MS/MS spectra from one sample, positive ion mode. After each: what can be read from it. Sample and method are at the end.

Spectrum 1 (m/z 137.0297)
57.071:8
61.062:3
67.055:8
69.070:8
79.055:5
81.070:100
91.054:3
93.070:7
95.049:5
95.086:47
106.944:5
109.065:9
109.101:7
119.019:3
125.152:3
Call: Formula: undetermined. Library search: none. RT = 732 s

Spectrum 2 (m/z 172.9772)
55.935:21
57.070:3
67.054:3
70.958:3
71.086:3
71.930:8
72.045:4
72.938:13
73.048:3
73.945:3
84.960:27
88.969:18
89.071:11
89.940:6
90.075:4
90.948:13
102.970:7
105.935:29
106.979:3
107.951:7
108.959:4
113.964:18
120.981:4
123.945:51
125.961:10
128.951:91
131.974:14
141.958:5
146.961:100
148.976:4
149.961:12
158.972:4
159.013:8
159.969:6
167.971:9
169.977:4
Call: Reads as inorganic or metal-containing ion. Estimated probability 0.80. RT = 732 s

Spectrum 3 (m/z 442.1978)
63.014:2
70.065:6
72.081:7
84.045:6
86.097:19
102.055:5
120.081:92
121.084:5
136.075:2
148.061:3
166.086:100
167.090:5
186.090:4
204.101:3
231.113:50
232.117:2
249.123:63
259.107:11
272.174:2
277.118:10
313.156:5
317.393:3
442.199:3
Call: [M+H]+ of C23H27N3O6; probably Glu-Phe-Phe, NC(CCC(=O)O)C(=O)NC(Cc1ccccc1)C(=O)NC(Cc1ccccc1)C(=O)O or a near isomer. Likely class: Polypeptides. Estimated probability 0.74. RT = 736 s.
Peak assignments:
- 70.065 C4H8N+
- 72.081 C4H10N+
- 84.045 C4H6NO+
- 86.097 C5H12N+
- 102.055 C4H8NO2+
- 120.081 C8H10N+
- 166.086 C9H12NO2+
- 231.113 C13H15N2O2+
- 249.123 C13H17N2O3+
- 277.118 C14H17N2O4+
- 313.156 C18H21N2O3+
- 442.199 C23H28N3O6+ (precursor)
Structure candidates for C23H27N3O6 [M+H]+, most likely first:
- 0.74 Glu-Phe-Phe, NC(CCC(=O)O)C(=O)NC(Cc1ccccc1)C(=O)NC(Cc1ccccc1)C(=O)O
- 0.26 not listed

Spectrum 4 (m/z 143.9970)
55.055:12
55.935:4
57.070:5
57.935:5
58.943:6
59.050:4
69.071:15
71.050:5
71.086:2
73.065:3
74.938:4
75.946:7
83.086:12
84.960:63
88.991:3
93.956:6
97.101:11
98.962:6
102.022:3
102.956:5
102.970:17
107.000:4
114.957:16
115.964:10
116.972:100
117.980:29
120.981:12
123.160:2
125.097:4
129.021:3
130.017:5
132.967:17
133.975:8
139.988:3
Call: Reads as inorganic or metal-containing ion. Estimated probability 0.80. RT = 738 s

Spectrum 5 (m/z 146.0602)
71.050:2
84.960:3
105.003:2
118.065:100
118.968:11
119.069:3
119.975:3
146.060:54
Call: The ion is C9H8NO+. This scan alone may not settle the call. Estimated probability 0.97. RT = 739 s.
Peak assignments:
- 118.065 C8H8N+ (CO lost)
- 146.060 C9H8NO+ (precursor)

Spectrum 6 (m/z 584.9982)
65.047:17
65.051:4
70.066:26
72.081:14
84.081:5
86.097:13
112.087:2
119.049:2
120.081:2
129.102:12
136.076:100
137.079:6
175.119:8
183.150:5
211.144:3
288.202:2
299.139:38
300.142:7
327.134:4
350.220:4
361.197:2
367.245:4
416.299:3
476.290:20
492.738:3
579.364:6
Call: By mass alone: 136.076 C8H10NO+, 129.102 C6H13N2O+, 86.097 C5H12N+, 72.081 C4H10N+, 70.066 C4H8N+. Often a marker: 136.076 (tyrosine immonium), 70.066 (proline immonium); isomers are possible. Formula: undetermined. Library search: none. RT = 739 s

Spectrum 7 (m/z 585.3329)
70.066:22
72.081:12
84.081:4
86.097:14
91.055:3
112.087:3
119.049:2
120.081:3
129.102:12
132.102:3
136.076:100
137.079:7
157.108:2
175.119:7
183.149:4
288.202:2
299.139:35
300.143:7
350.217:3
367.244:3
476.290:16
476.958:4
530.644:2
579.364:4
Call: By mass alone: 136.076 C8H10NO+, 129.102 C6H13N2O+, 86.097 C5H12N+, 72.081 C4H10N+, 70.066 C4H8N+. Often a marker: 136.076 (tyrosine immonium), 70.066 (proline immonium); isomers are possible. Formula: undetermined. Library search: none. RT = 739 s

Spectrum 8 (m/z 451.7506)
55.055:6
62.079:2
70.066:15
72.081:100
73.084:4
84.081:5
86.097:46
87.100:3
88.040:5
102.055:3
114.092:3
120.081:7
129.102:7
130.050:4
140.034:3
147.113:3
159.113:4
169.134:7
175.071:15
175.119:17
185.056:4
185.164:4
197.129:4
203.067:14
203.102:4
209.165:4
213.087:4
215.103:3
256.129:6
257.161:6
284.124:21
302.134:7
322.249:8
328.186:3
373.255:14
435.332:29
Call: By mass alone: 169.134 C9H17N2O+, 120.081 C8H10N+, 88.040 C3H6NO2+, 86.097 C5H12N+, 84.081 C5H10N+, 72.081 C4H10N+, 70.066 C4H8N+, 55.055 C4H7+. Often a marker: 86.097 (leucine or isoleucine immonium), 70.066 (proline immonium); isomers are possible. Formula: undetermined. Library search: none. RT = 743 s

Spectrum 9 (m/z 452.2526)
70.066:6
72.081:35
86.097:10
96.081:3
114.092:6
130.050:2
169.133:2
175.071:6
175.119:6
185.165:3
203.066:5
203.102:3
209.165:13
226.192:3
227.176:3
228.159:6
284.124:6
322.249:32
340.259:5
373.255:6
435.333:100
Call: By mass alone: 114.092 C6H12NO+, 86.097 C5H12N+, 72.081 C4H10N+, 70.066 C4H8N+. Formula: undetermined. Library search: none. RT = 743 s

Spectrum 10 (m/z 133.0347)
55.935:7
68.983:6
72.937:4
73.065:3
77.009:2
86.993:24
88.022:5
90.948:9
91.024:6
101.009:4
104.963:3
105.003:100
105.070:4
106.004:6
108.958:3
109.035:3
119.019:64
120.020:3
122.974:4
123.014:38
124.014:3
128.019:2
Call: Likely magnesium adduct ion: MgC3H9O4+. Estimated probability 0.97. RT = 744 s

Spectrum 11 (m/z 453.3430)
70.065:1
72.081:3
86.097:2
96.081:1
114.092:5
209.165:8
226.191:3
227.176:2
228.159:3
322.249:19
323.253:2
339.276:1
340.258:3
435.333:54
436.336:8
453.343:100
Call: [M+H]+ of C24H44N4O4; best candidate, uncertain: O=C1CCCCCNC(=O)CCCCCNC(=O)CCCCCNC(=O)CCCCCN1. Likely class: Lactams. Estimated probability 0.65. RT = 744 s.
Peak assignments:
- 72.081 C4H10N+
- 114.092 C6H12NO+
- 209.165 C12H21N2O+
- 226.191 C12H24N3O+
- 228.159 C12H22NO3+
- 322.249 C18H32N3O2+
- 435.333 C24H43N4O3+ (H2O lost)
- 453.343 C24H45N4O4+ (precursor)
Structure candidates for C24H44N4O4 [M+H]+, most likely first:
- 0.65 O=C1CCCCCNC(=O)CCCCCNC(=O)CCCCCNC(=O)CCCCCN1
- 0.35 not listed

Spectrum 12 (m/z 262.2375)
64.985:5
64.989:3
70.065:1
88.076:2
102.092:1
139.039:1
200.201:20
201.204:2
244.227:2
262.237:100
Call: [M+H]+ of C14H31NO3; best candidate, uncertain: 2-[2-(2-hydroxyethoxy)ethyl-octylamino]ethanol, CCCCCCCCN(CCO)CCOCCO. Estimated probability 0.57. RT = 745 s.
Peak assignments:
- 88.076 C4H10NO+
- 102.092 C5H12NO+
- 200.201 C12H26NO+ (C2H6O2 lost)
- 244.227 C14H30NO2+ (H2O lost)
- 262.237 C14H32NO3+ (precursor)
Structure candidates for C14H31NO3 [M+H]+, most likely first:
- 0.57 2-[2-(2-hydroxyethoxy)ethyl-octylamino]ethanol, CCCCCCCCN(CCO)CCOCCO
- 0.43 not listed

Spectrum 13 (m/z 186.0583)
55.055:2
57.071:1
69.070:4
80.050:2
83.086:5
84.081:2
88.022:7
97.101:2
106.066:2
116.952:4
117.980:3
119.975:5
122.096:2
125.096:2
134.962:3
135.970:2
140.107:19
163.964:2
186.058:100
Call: By mass alone: 122.096 C8H12N+, 106.066 C7H8N+, 84.081 C5H10N+, 83.086 C6H11+, 80.050 C5H6N+, 69.070 C5H9+, 57.071 C4H9+, 55.055 C4H7+. Formula: undetermined. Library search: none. RT = 746 s

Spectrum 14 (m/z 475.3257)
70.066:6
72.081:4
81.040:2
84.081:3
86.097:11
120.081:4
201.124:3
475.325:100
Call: Best ion formula, uncertain: C24H44N4NaO4+. This ion alone may not settle the call. Estimated probability 0.64. RT = 746 s.
Peak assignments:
- 70.066 C4H8N+
- 72.081 C4H10N+
- 84.081 C5H10N+
- 86.097 C5H12N+
- 120.081 C8H10N+
- 201.124 C9H17N2O3+
- 475.325 C24H44N4NaO4+ (precursor)

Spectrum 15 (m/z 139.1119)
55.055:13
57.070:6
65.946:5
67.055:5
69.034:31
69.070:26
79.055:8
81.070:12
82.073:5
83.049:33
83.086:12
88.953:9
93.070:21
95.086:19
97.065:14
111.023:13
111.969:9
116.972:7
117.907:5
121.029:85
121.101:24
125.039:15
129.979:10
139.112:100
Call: The ion is C9H15O+. Estimated probability 1.00. RT = 746 s.
Peak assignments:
- 55.055 C4H7+ (C5H8O lost)
- 57.070 C4H9+ (C5H6O lost)
- 67.055 C5H7+ (C4H8O lost)
- 69.034 C4H5O+ (C5H10 lost)
- 69.070 C5H9+ (C4H6O lost)
- 79.055 C6H7+ (C3H8O lost)
- 81.070 C6H9+ (C3H6O lost)
- 83.049 C5H7O+ (C4H8 lost)
- 83.086 C6H11+ (C3H4O lost)
- 93.070 C7H9+ (C2H6O lost)
- 95.086 C7H11+ (C2H4O lost)
- 97.065 C6H9O+ (C3H6 lost)
- 121.101 C9H13+ (H2O lost)
- 139.112 C9H15O+ (precursor)

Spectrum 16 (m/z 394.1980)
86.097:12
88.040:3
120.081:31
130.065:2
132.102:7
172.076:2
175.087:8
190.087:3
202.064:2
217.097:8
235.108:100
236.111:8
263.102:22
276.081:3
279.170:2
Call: Likely formula C19H27N3O6 ([M+H]+, ion C19H28N3O6+). Likely class: Polypeptides. Estimated probability 0.99. RT = 746 s.
Peak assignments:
- 86.097 C5H12N+
- 120.081 C8H10N+
- 132.102 C6H14NO2+
- 175.087 C10H11N2O+
- 217.097 C12H13N2O2+
- 235.108 C12H15N2O3+
- 263.102 C13H15N2O4+
Structure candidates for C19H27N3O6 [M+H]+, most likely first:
- 0.30 Asp-Phe-Leu, CC(C)CC(NC(=O)C(Cc1ccccc1)NC(=O)C(N)CC(=O)O)C(=O)O
- 0.18 Asp-Phe-Ile, CCC(C)C(NC(=O)C(Cc1ccccc1)NC(=O)C(N)CC(=O)O)C(=O)O
- 0.52 not listed

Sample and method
Sample origin: Pavona decussata
MS platform: ThermoTM Q-ExactiveTM mass spectrometer
Preparation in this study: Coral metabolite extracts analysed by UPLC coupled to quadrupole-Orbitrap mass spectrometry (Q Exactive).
Material: coral
Data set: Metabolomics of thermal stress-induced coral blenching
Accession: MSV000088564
